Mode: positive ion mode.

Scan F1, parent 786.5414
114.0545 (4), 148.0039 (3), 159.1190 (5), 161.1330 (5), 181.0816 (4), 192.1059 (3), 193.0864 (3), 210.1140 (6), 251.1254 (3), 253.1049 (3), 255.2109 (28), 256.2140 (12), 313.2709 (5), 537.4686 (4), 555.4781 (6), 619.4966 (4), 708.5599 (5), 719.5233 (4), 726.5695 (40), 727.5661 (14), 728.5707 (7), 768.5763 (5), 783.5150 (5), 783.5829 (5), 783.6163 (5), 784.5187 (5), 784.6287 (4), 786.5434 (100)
By mass alone: 161.1330 C12H17+, 114.0545 C5H8NO2+. Eluted at 612 s.

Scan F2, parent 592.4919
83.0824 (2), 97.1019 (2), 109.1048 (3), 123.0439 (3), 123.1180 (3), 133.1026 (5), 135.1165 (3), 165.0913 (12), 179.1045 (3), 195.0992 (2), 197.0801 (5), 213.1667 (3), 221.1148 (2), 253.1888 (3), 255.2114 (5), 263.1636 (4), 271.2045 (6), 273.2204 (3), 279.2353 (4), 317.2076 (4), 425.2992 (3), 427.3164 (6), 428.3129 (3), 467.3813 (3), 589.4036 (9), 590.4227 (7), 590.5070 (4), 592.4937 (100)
By mass alone: 135.1165 C10H15+, 97.1019 C7H13+. Eluted at 603 s.

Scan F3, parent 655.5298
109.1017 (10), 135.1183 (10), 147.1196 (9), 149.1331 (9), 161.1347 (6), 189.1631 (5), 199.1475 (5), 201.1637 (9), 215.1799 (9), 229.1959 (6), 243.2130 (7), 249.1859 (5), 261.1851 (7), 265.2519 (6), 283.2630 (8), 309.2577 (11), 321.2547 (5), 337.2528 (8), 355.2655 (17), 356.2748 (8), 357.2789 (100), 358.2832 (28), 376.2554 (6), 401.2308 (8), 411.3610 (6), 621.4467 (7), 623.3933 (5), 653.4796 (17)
Tentative composition C42H71O5+. Confidence 0.86. Eluted at 610 s.
Candidates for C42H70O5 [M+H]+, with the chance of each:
- 37% CCCCCC=CCC=CCCCCCCCC(=O)OC1CCC2(C)C(CCC3C2CC(O)C2(C)C(C(C)CCC(=O)O)CCC32)C1
- 63% something else

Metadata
Source: Homo sapiens
Instrument: maXis
Preparation in this study: C18 reversed-phase UPLC coupled to Bruker Daltonics maXis Impact QTOF mass spectrometer.
Study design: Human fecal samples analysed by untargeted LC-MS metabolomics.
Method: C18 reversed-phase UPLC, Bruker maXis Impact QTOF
Material: feces
Data set: ONR - Human- QTOF
Repository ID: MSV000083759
